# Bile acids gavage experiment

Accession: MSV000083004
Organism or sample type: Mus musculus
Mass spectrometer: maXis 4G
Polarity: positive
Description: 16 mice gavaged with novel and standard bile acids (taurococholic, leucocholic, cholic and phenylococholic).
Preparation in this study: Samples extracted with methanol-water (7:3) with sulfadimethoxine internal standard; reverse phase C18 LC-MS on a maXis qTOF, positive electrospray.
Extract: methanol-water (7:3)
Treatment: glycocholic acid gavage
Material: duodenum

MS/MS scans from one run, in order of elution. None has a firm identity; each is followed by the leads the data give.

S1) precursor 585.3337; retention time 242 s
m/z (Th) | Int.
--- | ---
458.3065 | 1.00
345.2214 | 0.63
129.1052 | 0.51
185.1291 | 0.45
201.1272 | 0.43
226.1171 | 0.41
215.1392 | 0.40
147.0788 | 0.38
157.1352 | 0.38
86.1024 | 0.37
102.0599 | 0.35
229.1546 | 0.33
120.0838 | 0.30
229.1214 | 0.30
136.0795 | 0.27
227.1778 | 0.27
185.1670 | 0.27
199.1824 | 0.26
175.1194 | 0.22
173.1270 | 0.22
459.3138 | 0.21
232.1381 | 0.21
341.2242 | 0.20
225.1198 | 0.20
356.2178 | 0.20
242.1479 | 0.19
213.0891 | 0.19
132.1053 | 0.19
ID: Unknown.

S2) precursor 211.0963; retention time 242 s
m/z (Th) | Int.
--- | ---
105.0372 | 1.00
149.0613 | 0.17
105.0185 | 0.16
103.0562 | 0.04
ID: Best ion formula, uncertain: C11H15O4+. This scan alone may not settle the call. Much of the strong signal is not assigned to this ion.

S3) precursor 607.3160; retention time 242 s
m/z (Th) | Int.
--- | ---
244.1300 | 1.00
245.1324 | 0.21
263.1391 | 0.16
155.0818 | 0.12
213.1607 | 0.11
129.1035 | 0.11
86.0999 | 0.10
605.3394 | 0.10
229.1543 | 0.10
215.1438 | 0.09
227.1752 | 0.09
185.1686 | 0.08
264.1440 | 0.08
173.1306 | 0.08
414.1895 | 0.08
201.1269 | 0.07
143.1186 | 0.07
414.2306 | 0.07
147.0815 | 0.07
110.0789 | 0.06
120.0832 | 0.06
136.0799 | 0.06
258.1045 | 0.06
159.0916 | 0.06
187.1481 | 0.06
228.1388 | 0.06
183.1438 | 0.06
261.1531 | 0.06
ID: By mass alone: 159.0916 C10H11N2+, 155.0818 C7H11N2O2+, 143.1186 C7H15N2O+.

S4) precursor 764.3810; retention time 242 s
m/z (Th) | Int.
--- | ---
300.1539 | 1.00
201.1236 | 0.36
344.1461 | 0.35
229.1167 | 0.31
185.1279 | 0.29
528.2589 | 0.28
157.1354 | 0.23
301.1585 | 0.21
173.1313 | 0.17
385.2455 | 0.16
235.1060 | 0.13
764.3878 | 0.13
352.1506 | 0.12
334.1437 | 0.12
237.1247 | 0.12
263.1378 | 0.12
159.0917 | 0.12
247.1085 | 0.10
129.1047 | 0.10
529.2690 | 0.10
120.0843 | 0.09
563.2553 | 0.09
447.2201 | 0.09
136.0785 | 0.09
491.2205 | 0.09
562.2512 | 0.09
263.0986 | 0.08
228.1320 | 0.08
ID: By mass alone: 159.0917 C10H11N2+.

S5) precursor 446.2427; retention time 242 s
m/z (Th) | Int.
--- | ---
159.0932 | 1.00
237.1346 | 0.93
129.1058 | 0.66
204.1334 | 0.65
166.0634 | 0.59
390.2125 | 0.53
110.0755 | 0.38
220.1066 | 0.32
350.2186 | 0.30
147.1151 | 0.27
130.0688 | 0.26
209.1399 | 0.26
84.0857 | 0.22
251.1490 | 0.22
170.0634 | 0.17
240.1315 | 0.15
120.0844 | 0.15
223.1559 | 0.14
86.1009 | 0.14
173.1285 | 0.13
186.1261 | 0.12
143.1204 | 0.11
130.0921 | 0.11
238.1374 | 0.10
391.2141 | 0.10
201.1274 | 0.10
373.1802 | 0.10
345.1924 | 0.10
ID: By mass alone: 173.1285 C8H17N2O2+.

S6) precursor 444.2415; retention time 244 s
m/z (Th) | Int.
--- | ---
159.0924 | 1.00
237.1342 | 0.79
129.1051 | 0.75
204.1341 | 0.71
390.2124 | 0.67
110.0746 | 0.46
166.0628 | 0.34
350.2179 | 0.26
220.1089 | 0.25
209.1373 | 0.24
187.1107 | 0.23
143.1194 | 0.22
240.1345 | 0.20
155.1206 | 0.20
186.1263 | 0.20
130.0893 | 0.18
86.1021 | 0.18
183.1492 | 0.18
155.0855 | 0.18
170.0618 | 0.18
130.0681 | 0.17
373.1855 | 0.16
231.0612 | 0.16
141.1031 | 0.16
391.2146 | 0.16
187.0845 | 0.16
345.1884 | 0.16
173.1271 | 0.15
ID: Neutral losses: 3 H2O to 390.2124. By mass alone: 155.0855 C12H11+.

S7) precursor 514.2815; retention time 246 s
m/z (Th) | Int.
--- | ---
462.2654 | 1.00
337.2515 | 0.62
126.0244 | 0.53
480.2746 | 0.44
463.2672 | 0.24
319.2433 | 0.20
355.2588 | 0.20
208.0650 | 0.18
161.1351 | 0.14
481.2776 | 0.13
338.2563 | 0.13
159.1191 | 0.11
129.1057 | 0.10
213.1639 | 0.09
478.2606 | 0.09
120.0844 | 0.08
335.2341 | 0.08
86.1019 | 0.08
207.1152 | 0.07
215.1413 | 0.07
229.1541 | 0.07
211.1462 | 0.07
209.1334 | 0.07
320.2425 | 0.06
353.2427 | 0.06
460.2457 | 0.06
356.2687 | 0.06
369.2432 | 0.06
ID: Composition C26H44NO7S+; not identified further. This scan alone may not settle the call.

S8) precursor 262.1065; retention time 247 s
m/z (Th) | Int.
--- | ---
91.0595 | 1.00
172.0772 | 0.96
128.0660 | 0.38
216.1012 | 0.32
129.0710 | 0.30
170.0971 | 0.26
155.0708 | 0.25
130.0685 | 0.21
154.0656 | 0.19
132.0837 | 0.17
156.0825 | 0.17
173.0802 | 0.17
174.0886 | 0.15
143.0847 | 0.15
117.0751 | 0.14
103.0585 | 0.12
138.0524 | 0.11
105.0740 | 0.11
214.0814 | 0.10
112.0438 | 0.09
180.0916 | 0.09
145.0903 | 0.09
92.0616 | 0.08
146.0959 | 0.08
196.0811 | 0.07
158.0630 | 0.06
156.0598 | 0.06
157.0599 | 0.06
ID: Neutral losses: CH2O2 to 216.1012. By mass alone: 170.0971 C12H12N+, 155.0708 C8H11O3+, 146.0959 C10H12N+.
